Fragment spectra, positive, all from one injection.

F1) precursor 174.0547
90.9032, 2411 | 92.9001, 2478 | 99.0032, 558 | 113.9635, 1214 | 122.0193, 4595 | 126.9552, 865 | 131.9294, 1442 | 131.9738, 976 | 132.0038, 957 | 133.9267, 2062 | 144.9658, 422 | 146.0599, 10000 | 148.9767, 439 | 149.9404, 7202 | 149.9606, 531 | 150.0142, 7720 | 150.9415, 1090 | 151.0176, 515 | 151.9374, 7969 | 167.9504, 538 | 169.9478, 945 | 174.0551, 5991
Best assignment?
Best ion formula, uncertain: C10H8NO2+. This spectrum alone may not be enough to confirm it. Some main peaks are unassigned, so the spectrum may be mixed. Elutes at 134 s.

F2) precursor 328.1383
57.0340, 565 [C3H5O+] | 85.0284, 1223 [C4H5O2+] | 95.0603, 1189 | 101.9686, 651 | 120.0807, 10000 [C8H10N+] | 162.0911, 7202 [C10H12NO+ loss of C5H10O6] | 166.0862, 7295 [C9H12NO2+ loss of C6H10O5] | 167.0899, 1057 | 179.9388, 864 | 196.1441, 7881 | 196.1599, 988 | 208.0970, 3901 [C11H14NO3+ loss of C4H8O4] | 226.8938, 1278 | 264.1221, 1381 [C14H18NO4+ loss of CH2O2 + H2O] | 264.8731, 3103 | 282.8817, 2399 | 292.1179, 3342 [C15H18NO5+ loss of 2 H2O] | 304.9030, 682
Identity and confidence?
Best ion formula, uncertain: C15H22NO7+. Confidence 0.81. Elutes at 84 s.

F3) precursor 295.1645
84.9598, 364 | 161.1070, 2435 [C10H13N2+ loss of C5H10O4] | 194.0417, 216 | 244.8866, 412 | 249.1127, 212 [C14H17O4+ loss of CH6N2] | 295.1646, 10000 [precursor]
What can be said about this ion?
Best ion formula, uncertain: C15H23N2O4+. Confidence 0.51. Elutes at 194 s.

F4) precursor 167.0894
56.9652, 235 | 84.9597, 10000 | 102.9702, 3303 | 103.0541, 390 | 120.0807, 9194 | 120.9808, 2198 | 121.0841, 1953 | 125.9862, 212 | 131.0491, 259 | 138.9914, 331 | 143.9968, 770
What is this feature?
Ion formula C9H12NO2+; adduct and structure open. What was isolated is the M+1 isotope of that ion. Elutes at 68 s.

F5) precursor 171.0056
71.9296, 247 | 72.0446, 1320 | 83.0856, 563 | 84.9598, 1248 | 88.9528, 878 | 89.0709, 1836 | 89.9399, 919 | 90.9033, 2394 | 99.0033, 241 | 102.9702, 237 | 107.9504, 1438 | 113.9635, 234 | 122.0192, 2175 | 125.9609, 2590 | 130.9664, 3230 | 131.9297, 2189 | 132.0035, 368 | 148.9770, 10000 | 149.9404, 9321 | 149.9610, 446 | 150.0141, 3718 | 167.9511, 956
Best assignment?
Reads as inorganic or metal-containing ion. Confidence 0.80. Elutes at 87 s.

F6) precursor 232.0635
56.0195, 323 | 56.9653, 698 | 64.0165, 391 | 84.9598, 555 | 86.0964, 2155 [C5H12N+ loss of C4H2O4S] | 118.0860, 581 [C5H12NO2+ loss of C4H2O2S] | 121.0647, 10000 [C8H9O+ loss of CH5NO3S] | 122.0682, 421 | 128.0704, 494 [C6H10NO2+ loss of C3H4O2S] | 147.0234, 657 | 152.1067, 4009 [C9H14NO+ loss of SO3] | 165.0343, 643 | 167.0284, 588 | 167.9508, 578 | 187.1068, 488 | 188.9783, 445 | 194.9409, 949 | 201.0210, 1615 [C8H9O4S+ loss of CH5N] | 212.9508, 592 | 232.0639, 1859 [precursor]
Annotation?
Tentatively N-Methyltyramine sulfate, CNCCc1ccc(OS(=O)(=O)O)cc1 (C9H13NO4S, [M+H]+). This spectrum alone may not be enough to confirm it. Confidence 0.65. Elutes at 38 s.
Chance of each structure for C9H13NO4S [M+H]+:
  N-Methyltyramine sulfate, CNCCc1ccc(OS(=O)(=O)O)cc1 (65%)
  not listed (35%)

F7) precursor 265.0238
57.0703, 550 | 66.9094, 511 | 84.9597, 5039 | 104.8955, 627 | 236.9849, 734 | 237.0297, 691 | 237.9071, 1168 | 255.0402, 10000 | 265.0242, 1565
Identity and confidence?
Precursor loses C6H12O6 to 84.9597. Fragments with one fitting formula: 57.0703 C4H9+. Formula: undetermined. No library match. Elutes at 113 s.

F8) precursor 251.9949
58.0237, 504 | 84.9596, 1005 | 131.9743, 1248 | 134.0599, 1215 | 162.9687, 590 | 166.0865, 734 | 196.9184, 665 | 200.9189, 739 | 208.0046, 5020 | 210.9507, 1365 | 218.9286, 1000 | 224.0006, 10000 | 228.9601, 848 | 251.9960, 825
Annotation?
Precursor loses CO to 224.0006, CO2 to 208.0046. Formula: undetermined. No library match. Elutes at 83 s.

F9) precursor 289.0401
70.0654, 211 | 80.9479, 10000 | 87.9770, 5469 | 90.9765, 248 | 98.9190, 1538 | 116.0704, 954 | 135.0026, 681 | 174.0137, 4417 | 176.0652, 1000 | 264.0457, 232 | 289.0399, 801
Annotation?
Reads as inorganic or metal-containing ion. Confidence 0.80. Elutes at 27 s.

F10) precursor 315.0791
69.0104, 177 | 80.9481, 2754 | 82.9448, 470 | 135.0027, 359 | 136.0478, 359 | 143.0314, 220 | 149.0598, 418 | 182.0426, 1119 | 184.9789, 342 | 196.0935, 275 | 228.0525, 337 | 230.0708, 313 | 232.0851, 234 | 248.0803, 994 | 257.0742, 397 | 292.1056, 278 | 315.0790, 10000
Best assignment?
Ion formula C10H16N2NaO8+; adduct and structure open. This ion alone may not settle the call. Elutes at 33 s.

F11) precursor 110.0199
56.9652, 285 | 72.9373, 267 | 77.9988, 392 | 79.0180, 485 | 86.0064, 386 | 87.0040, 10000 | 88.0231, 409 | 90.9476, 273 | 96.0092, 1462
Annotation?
Reads as magnesium adduct ion (MgC2H4N3O+). Confidence 0.92. Elutes at 99 s.

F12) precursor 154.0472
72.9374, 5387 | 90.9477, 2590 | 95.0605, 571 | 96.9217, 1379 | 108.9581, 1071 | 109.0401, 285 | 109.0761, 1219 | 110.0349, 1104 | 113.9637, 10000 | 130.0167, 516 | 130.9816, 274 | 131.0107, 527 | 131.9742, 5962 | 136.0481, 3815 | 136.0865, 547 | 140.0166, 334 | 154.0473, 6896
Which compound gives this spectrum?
Fragments with one fitting formula: 110.0349 C4H4N3O+. Formula: undetermined. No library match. Elutes at 28 s.

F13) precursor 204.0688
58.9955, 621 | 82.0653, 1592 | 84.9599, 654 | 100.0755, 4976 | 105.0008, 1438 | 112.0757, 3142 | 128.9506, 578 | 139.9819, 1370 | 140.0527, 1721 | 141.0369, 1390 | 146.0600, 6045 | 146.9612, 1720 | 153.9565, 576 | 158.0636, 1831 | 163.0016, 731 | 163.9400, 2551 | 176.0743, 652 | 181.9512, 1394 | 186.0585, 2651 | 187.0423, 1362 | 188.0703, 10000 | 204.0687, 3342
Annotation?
Ion formula C8H14NO3S+; adduct and structure open. Elutes at 130 s.

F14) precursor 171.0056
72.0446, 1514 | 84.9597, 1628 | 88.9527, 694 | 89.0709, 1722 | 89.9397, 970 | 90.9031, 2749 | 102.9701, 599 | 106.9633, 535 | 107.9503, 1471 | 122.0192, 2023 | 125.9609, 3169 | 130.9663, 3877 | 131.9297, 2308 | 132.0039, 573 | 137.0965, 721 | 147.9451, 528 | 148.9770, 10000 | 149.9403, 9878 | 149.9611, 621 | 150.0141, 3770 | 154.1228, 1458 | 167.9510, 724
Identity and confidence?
Reads as inorganic or metal-containing ion. Confidence 0.80. Elutes at 121 s.

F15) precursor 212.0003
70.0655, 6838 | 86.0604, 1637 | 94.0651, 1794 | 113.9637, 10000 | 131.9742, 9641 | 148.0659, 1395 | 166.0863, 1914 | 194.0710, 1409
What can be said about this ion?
Formula: undetermined. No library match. Elutes at 45 s.

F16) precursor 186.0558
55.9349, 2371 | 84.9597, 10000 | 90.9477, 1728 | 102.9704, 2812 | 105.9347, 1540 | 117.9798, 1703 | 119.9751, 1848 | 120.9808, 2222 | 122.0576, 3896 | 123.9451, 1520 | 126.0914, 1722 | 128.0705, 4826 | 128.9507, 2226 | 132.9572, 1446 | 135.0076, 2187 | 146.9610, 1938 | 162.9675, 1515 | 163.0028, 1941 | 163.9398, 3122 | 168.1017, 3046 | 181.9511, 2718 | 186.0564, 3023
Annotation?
Formula: undetermined. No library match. Elutes at 34 s.

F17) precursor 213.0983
83.0219, 313 | 88.0755, 2289 [C4H10NO+ loss of C4H3N3O2] | 131.9297, 327 | 146.0342, 303 | 149.9406, 2332 | 154.0303, 244 | 167.9507, 450 | 170.0798, 3147 [C6H10N4O2+•] | 172.9419, 305 | 185.1033, 10000 [C7H13N4O2+ loss of CO] | 186.1070, 262 | 195.9584, 357
Best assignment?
C8H13N4O3+; most likely C8H12N4O3 as [M+H]+. No structure assigned. Confidence 0.85. Elutes at 72 s.
Chance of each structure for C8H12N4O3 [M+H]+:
  CN(C=O)c1c(N)n(C)c(=O)n(C)c1=O (38%)
  not listed (62%)

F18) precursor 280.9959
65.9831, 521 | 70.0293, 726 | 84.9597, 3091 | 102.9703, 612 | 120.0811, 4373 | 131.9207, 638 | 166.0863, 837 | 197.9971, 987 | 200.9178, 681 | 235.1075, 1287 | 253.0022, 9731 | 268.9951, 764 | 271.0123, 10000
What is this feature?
Precursor loses CO to 253.0022. Formula: undetermined. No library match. Elutes at 111 s.

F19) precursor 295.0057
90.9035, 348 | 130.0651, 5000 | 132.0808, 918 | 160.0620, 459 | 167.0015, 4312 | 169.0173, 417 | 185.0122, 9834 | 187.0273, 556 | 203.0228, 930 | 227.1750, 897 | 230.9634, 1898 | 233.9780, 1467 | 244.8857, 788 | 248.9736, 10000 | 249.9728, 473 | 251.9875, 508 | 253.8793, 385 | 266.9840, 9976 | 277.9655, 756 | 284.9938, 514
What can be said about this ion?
Formula: undetermined. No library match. Elutes at 96 s.

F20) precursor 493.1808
120.0807, 10000 [C8H10N+] | 121.0842, 249 | 152.0706, 1752 [C8H10NO2+] | 166.0861, 8901 [C9H12NO2+] | 210.0506, 462 [C8H8N3O4+] | 266.8134, 252
Identity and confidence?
Tentatively NC(Cc1cnc[nH]1)C(=O)NC(Cc1c[nH]c2ccccc12)C(=O)NC(CCC(=O)O)C(=O)O or a related isomer (C22H26N6O6, [M+Na]+). This ion alone may not settle the call. Confidence 0.53. Elutes at 47 s.

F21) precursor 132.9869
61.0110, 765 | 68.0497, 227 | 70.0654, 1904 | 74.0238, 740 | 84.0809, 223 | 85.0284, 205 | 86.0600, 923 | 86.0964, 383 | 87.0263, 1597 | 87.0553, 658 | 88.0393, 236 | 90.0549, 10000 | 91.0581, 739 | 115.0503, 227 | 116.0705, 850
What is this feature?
Formula: undetermined. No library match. Elutes at 22 s.

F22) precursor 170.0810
72.0447, 4077 [C3H6NO+ loss of C5H6O2] | 74.0240, 2959 [C2H4NO2+ loss of C6H8O] | 81.0337, 2744 [C5H5O+ loss of C3H7NO2] | 82.0651, 1602 [C5H8N+ loss of C3H4O3] | 84.9596, 768 | 88.9080, 964 | 88.9526, 4470 | 89.0709, 3801 | 97.0076, 797 | 97.0648, 5049 [C6H9O+ loss of C2H3NO2] | 106.9631, 1486 | 109.0759, 917 | 111.0440, 7295 [C6H7O2+ loss of C2H5NO] | 124.0756, 10000 [C7H10NO+ loss of CH2O2] | 124.0866, 2441 | 124.9739, 1600 | 126.0296, 1805 | 141.0404, 1677 | 146.9818, 922 | 147.9452, 4832 | 153.0546, 7734 [C8H9O3+ loss of NH3] | 170.0810, 815 [precursor]
Annotation?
C8H12NO3+; most likely C8H11NO3 as [M+H]+. No structure assigned. Confidence 0.82. Elutes at 42 s.

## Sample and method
Organism: Homo sapiens
Acquired on: Q Exactive
Run details: material: serum (NIST SRM 1950); method: Luna 1.6 um C18 Polar; dose: dilution factor 1; extract: 80% ethanol
Title: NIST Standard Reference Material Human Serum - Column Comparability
